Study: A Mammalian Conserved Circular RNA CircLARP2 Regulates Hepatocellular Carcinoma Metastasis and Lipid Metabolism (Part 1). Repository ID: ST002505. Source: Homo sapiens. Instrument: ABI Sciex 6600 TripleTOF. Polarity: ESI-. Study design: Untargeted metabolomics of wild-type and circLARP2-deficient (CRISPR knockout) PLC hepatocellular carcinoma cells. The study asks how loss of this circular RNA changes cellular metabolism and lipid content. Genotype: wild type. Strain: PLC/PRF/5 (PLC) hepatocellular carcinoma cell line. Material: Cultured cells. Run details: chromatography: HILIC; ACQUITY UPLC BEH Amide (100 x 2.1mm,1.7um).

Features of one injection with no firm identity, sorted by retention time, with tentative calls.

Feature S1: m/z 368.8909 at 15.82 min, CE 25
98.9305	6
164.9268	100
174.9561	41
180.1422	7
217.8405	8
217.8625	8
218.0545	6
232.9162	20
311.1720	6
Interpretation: Likely inorganic or metal-containing ion. Confidence 0.80.

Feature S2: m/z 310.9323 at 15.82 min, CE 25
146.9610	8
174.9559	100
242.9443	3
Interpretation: Likely inorganic or metal-containing ion. Confidence 0.80.

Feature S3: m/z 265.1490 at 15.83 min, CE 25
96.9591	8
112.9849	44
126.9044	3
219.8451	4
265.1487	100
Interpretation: Best ion formula, uncertain: C12H25O4S-.

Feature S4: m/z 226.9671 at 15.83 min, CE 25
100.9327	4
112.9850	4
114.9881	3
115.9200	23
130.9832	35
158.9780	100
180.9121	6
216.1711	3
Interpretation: Likely inorganic or metal-containing ion. Confidence 0.80.

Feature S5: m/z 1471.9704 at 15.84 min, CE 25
78.9582	52
152.9954	82	C3H6O5P-
253.2183	90	C16H29O2-
279.2339	100	C18H31O2-
281.2497	55	C18H33O2-
327.2350	16
389.2115	25	C19H34O6P-
407.2245	12	C26H31O4-
415.2255	33
417.2436	10
671.4705	15
697.4843	15
717.4501	8
1471.9561	15	C83H141O17P2- (precursor)
Interpretation: Ion C83H141O17P2-, likely [M-H]- of C83H142O17P2; structure open. Class: Glycerophospholipids. Confidence 0.82.

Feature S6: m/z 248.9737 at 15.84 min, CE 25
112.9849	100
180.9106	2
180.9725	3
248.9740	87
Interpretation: Likely inorganic or metal-containing ion. A better scan would help confirm this. Confidence 0.78. The spectrum may be mixed.

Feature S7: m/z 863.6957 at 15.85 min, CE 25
152.9586	2
166.0263	3
167.0342	5
181.0506	5	C9H9O4-
220.0745	17	C12H12O4-•
235.0980	46	C13H15O4-
303.1610	5	C18H23O4-
476.9781	2
636.0459	2
731.1984	2
833.6491	36	C57H85O4- (loss of C2H6)
848.6711	51	C58H88O4-•
863.6954	100	C59H91O4- (precursor)
Interpretation: Tentatively Ubiquinol, COc1c(O)c(C)c(CC=C(C)CCC=C(C)CCC=C(C)CCC=C(C)CCC=C(C)CCC=C(C)CCC=C(C)CCC=C(C)CCC=C(C)CCC=C(C)C)c(O)c1OC (C59H92O4, [M-H]-). Class: Prenol lipids. Confidence 0.58.
Possible structures for C59H92O4 [M-H]- (probability): Ubiquinol, COc1c(O)c(C)c(CC=C(C)CCC=C(C)CCC=C(C)CCC=C(C)CCC=C(C)CCC=C(C)CCC=C(C)CCC=C(C)CCC=C(C)CCC=C(C)C)c(O)c1OC, p=58%; COc1c(O)c(C)c2c(c1OC)OC(C)(CCC=C(C)CCC=C(C)CCC=C(C)CCC=C(C)CCC=C(C)CCC=C(C)CCC=C(C)CCC=C(C)CCC=C(C)C)CC2, p=12%; not listed, p=30%

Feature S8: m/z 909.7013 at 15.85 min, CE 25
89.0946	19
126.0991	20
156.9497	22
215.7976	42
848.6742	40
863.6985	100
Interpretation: Best ion formula, uncertain: C60H93O6-. A better scan would help confirm this.

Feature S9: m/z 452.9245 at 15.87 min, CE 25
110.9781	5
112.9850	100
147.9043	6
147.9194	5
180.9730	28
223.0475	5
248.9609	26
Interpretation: Likely inorganic or metal-containing ion. Confidence 0.80.

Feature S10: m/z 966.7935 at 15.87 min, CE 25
112.9851	5
207.7622	4
255.2337	10	C16H31O2-
281.2500	100	C18H33O2-
309.2797	7
350.7302	3
375.2273	4
421.2197	4
966.7970	39	C57H109NO8P- (precursor)
Interpretation: Ion C57H109NO8P-, likely [M-H]- of C57H110NO8P; structure open. Class: Glycerophospholipids. Confidence 0.95.
Possible structures for C57H110NO8P [M-H]- (probability): CCCCCCC=CCCCCCCCCCC(=O)OC(COC=CCCCCCCCCCCCCCCCC)COP(=O)(O)OCCNC(=O)CCCCCCCCCCCCCCC, p=27%; not listed, p=73%

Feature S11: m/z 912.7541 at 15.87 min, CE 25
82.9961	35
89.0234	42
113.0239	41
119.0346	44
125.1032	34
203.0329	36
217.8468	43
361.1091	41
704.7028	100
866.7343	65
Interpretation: Best ion formula, uncertain: C53H102NO10-.

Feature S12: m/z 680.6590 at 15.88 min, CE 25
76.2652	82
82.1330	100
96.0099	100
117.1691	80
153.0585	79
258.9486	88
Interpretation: Best ion formula, uncertain: C43H86NO4-. A better scan would help confirm this. Much of the strong signal is not assigned to this ion.

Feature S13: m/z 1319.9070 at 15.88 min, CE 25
78.9581	39
152.9960	74	C3H6O5P-
199.1706	31	C12H23O2-
227.2023	62	C14H27O2-
253.2183	100	C16H29O2-
255.2333	46	C16H31O2-
281.2485	35
335.1632	17	C15H28O6P-
363.1954	23	C17H32O6P-
389.2108	35	C19H34O6P-
391.2287	19	C26H31O3-
617.4201	15
645.4556	23
1319.9153	23	C71H133O17P2- (precursor)
Interpretation: Likely the lipid CL 62:2 (C71H134O17P2, [M-H]-). Confidence 0.81.

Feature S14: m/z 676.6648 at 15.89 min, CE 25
237.2232	7	C16H29O-
263.2392	7	C18H31O-
265.2544	15	C18H33O-
291.2697	13	C20H35O-
349.3489	11	C24H45O-
366.3754	10	C24H48NO-
367.3583	7	C24H47O2-
392.3918	43	C26H50NO-
408.3881	7
420.4229	19	C28H54NO-
628.6457	6
644.6365	9	C43H82NO2- (loss of CH4O)
646.6517	14	C43H84NO2- (loss of CH2O)
676.6644	100	C44H86NO3- (precursor)
Interpretation: Tentatively the lipid Cer 44:1;O2 (C44H87NO3, [M-H]-). Confidence 0.61.

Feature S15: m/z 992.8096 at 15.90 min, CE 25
108.8559	5
112.9846	5
281.2496	100	C18H33O2-
301.9497	13
309.2784	7
992.8030	32	C59H111NO8P- (precursor)
Interpretation: Best ion formula, uncertain: C59H111NO8P-. Class: Glycerophospholipids. Confidence 0.85.

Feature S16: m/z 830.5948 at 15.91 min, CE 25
93.3485	7
119.7307	7
123.2080	7
246.5040	7
281.2496	100	C18H33O2-
521.1151	8
770.5718	24	C43H81NO8P- (loss of C2H4O2)
Interpretation: Likely the lipid PC 36:2 (C44H84NO8P, [M+HCOO]-). Confidence 0.81.

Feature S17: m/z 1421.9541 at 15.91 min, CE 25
78.9582	28
152.9955	54	C3H6O5P-
253.2181	100	C16H29O2-
279.2330	14	C18H31O2-
281.2495	33	C18H33O2-
303.2333	17	C20H31O2-
389.2116	34	C19H34O6P-
407.2216	15	C19H36O7P-
415.2271	5	C21H36O6P-
417.2430	5	C21H38O6P-
439.2271	4	C23H36O6P-
671.4708	14
693.4527	11
1421.9469	11	C79H139O17P2- (precursor)
Interpretation: Best ion formula, uncertain: C79H139O17P2-. Class: Glycerophospholipids. A better scan would help confirm this. Confidence 0.79.

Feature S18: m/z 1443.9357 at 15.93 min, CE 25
152.9957	31
253.2183	100	C16H29O2-
279.2347	12	C18H31O2-
281.2500	31	C18H33O2-
303.2345	22	C20H31O2-
389.2103	14
516.9791	8
829.4683	12
851.4225	12
1443.9248	37	C79H138NaO17P2- (precursor)
Interpretation: Best ion formula, uncertain: C79H138NaO17P2-. Class: Glycerophospholipids. Another ion of the same compound would help confirm this. Confidence 0.78.

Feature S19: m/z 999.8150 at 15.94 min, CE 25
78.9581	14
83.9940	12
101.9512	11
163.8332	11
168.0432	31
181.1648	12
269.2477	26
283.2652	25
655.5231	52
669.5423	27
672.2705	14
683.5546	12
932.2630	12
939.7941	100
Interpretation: Ion C57H112N2O9P-, likely [M+HCOO]- of C56H111N2O7P; structure open.

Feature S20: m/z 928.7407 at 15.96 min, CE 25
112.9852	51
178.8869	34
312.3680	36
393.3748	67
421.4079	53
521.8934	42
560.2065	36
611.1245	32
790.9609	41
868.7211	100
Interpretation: Tentatively the lipid PE O-46:2 (C51H100NO7P, [M+CH3COO]-). Much of the strong signal is not assigned to this ion.

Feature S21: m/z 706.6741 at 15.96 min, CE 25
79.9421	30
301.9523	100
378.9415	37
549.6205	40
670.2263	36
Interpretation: Best ion formula, uncertain: C45H88NO4-. Another ion of the same compound would help confirm this. Much of the strong signal is not assigned to this ion.

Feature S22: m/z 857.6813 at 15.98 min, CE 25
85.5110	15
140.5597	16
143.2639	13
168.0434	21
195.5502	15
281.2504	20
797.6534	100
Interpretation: The ion is C48H94N2O8P-.

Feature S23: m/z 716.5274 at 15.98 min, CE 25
84.0700	15
145.8133	14
147.1036	13	C7H15O3-
253.2181	68	C16H29O2-
255.2347	66	C16H31O2-
281.2493	100	C18H33O2-
301.9521	36
705.2137	15
Interpretation: Ion C39H75NO8P-, likely [M-H]- of C39H76NO8P; structure open. Class: Glycerophospholipids. Confidence 0.98.

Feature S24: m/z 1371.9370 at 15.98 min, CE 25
78.9582	24
96.9686	3
152.9955	39	C3H6O5P-
227.2020	4	C14H27O2-
253.2180	100	C16H29O2-
279.2340	6	C18H31O2-
281.2496	25	C18H33O2-
389.2113	36	C19H34O6P-
407.2219	12	C19H36O7P-
415.2259	3
417.2419	5	C21H38O6P-
643.4374	16
671.4693	15
1371.9404	11	C75H137O17P2- (precursor)
Interpretation: Best ion formula, uncertain: C75H137O17P2-. Confidence 0.61.

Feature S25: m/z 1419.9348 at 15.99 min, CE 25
78.9581	11
152.9955	29
253.2181	100	C16H29O2-
254.9440	3
279.2340	53	C18H31O2-
281.2496	39	C18H33O2-
389.2107	18
415.2274	13
417.2469	4
801.4094	10
827.4312	15
829.4444	13
855.4595	10
1419.9365	51	C77H138NaO17P2- (precursor)
Interpretation: Tentatively the lipid CL 68:5 (C77H140O17P2, [M+Na-2H]-). Another ion of the same compound would help confirm this. Confidence 0.50.

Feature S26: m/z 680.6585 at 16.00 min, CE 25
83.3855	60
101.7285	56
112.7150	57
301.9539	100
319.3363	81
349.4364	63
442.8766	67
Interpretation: Best ion formula, uncertain: C43H86NO4-. A better scan would help confirm this. Much of the strong signal is not assigned to this ion.

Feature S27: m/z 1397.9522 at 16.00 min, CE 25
78.9582	32
152.9955	54	C3H6O5P-
253.2180	100	C16H29O2-
279.2339	56	C18H31O2-
281.2496	34	C18H33O2-
389.2113	33	C19H34O6P-
407.2219	13	C19H36O7P-
415.2268	20	C21H36O6P-
417.2426	7	C21H38O6P-
643.4381	8
669.4526	14
671.4689	14
697.4850	9
1397.9540	14	C77H139O17P2- (precursor)
Interpretation: Tentatively the lipid CL 68:5 (C77H140O17P2, [M-H]-). A better scan would help confirm this. Confidence 0.50.

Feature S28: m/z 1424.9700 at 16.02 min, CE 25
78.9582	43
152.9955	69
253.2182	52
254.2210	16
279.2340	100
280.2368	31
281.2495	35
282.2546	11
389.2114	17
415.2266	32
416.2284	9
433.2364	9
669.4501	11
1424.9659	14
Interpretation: Best ion formula, uncertain: C79H141O17P2-. What was isolated is the M+1 isotope of that ion. Confidence 0.71.

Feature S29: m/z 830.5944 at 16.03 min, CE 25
99.3555	9
281.2491	100	C18H33O2-
770.5782	20
Interpretation: Ion C45H85NO10P-, likely [M+HCOO]- of C44H84NO8P; structure open. Class: Glycerophospholipids. Confidence 0.95.
